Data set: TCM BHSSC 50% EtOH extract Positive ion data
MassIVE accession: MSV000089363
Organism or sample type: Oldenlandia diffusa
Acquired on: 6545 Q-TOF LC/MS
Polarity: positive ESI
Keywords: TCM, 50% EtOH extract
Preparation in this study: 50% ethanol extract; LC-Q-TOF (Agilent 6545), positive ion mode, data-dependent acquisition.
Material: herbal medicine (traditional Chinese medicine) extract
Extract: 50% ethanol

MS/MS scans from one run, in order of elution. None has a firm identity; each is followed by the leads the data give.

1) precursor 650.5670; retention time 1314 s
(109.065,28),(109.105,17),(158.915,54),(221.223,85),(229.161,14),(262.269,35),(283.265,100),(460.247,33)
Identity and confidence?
Ion formula probably C38H77NNaO5+. This ion alone may not settle the call.

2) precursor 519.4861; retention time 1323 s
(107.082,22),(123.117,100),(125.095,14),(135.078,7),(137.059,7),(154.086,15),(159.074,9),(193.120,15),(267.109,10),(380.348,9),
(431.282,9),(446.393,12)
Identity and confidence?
Fragments with one fitting formula: 123.117 C9H15+. Formula candidates: C33H63N2O2+, score 0.66. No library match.

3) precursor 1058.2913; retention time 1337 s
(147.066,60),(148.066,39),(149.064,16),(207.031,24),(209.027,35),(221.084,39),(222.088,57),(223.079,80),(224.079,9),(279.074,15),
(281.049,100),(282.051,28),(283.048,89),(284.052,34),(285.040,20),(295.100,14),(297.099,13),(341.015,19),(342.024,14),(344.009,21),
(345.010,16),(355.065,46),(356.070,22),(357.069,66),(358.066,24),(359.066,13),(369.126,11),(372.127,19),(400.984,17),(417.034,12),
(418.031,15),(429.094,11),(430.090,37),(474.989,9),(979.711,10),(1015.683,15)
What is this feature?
Likely siloxane background ion. (p = 0.95)
